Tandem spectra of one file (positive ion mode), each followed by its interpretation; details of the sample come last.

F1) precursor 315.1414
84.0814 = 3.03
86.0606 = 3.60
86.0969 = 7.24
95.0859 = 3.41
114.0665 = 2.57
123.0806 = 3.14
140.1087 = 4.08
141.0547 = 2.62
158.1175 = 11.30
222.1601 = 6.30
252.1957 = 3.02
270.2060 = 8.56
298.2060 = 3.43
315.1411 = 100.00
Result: Small ions: 158.1175 C8H16NO2+, 123.0806 C8H11O+, 114.0665 C4H8N3O+, 95.0859 C7H11+, 86.0969 C5H12N+, 86.0606 C4H8NO+, 84.0814 C5H10N+. tR 2.5 min.

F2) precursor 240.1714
95.0859 = 3.73 [C7H11+]
114.0664 = 47.44 [C4H8N3O+]
133.1011 = 4.56
153.0909 = 3.71 [C9H13O2+ loss of C3H9N3]
161.0959 = 5.28 [C11H13O+ loss of CH9N3O]
189.0908 = 3.78
206.1536 = 6.45
208.1442 = 13.59 [C11H18N3O+ loss of CH4O]
222.1600 = 48.78 [C12H20N3O+ loss of H2O]
223.1629 = 7.29
223.1812 = 3.65
224.1641 = 14.70
225.1118 = 5.11
240.1707 = 100.00 [C12H22N3O2+ precursor]
Result: Ion formula probably C12H22N3O2+. Confidence 0.83. tR 2.6 min.

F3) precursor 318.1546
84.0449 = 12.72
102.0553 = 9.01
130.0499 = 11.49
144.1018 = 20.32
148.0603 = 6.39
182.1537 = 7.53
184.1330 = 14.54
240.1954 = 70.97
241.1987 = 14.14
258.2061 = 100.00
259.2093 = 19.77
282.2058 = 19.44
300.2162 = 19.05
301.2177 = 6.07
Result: Ion formula probably C14H24NO7+. Much of the strong signal is not assigned to this ion. tR 2.4 min.

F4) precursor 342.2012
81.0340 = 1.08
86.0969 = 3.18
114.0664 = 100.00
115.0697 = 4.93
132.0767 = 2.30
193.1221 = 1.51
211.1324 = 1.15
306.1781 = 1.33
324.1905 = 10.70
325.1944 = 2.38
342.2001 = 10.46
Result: Ranked ion formulas (unconfirmed): C16H28N3O5+, score 0.51. If right, neutral C16H27N3O5, [M+H]+. Neutral losses: H2O to 324.1905. Small ions: 114.0664 C4H8N3O+. tR 2.4 min.

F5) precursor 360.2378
86.0969 = 40.38 [C5H12N+]
100.0760 = 21.46 [C5H10NO+]
128.0706 = 36.23 [C6H10NO2+]
144.0442 = 25.15 [C9H6NO+]
153.0909 = 24.51 [C9H13O2+]
156.1018 = 22.41 [C8H14NO2+]
174.0760 = 50.05 [C7H12NO4+]
178.0319 = 45.70
184.1330 = 24.38 [C10H18NO2+]
211.1326 = 23.93 [C12H19O3+]
270.2058 = 38.57 [C15H28NO3+ loss of C3H6O3]
288.1127 = 100.00
328.2477 = 38.57
360.2371 = 46.02 [C18H34NO6+ precursor]
Result: Ion formula probably C18H34NO6+. This scan alone may not settle the call. Confidence 0.66. tR 2.6 min.

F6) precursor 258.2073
86.0969 = 17.87 [C5H12N+]
98.0968 = 30.57 [C6H12N+]
109.1014 = 10.69 [C8H13+]
124.0758 = 19.60 [C7H10NO+]
141.1021 = 9.65
170.1537 = 16.19 [C10H20NO+ loss of C4H8O2]
171.1572 = 9.08
184.1330 = 11.16 [C10H18NO2+ loss of C4H10O]
213.1959 = 19.91
214.1436 = 16.20 [C11H20NO3+ loss of C3H8]
214.1993 = 9.25
239.1752 = 12.65
240.1959 = 23.74 [C14H26NO2+ loss of H2O]
258.2061 = 100.00 [C14H28NO3+ precursor]
Result: Ion formula probably C14H28NO3+. Confidence 0.75. tR 2.5 min.

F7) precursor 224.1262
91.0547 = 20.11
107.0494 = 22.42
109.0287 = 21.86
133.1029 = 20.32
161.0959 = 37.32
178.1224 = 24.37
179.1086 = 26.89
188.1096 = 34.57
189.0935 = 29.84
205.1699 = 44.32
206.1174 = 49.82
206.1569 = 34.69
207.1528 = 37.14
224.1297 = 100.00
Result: Unknown. tR 2.4 min.

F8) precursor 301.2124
84.0449 = 9.70 [C4H6NO+]
86.0606 = 10.74 [C4H8NO+]
86.0969 = 77.93 [C5H12N+]
102.0553 = 15.36 [C4H8NO2+]
109.1015 = 11.04 [C8H13+]
114.0915 = 23.21 [C6H12NO+]
130.0499 = 15.33 [C5H8NO3+]
148.0603 = 15.12 [C5H10NO4+]
153.0657 = 14.77 [C7H9N2O2+]
170.1174 = 11.25 [C9H16NO2+]
171.0763 = 29.47 [C7H11N2O3+]
237.1958 = 14.53 [C14H25N2O+ loss of CH2O2 + H2O]
283.2013 = 18.36 [C15H27N2O3+ loss of H2O]
301.2121 = 100.00 [C15H29N2O4+ precursor]
Result: Ion formula probably C15H29N2O4+. This scan alone may not settle the call. Confidence 0.76. tR 2.4 min.

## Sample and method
Source given for the study: Homo sapiens
MS platform: Q Exactive
Preparation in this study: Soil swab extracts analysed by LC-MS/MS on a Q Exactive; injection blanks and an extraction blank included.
Study design: Soil collected beneath the left hip of two human corpses in a forensic decomposition study was sampled at multiple time points after placement. The design follows soil metabolite changes over days of decomposition, including before and after rupture.
This injection: time: 14 days since placement; health: post rupture; setting: pine forest; material: soil beneath corpse left hip; treatment: corpse decomposition
Data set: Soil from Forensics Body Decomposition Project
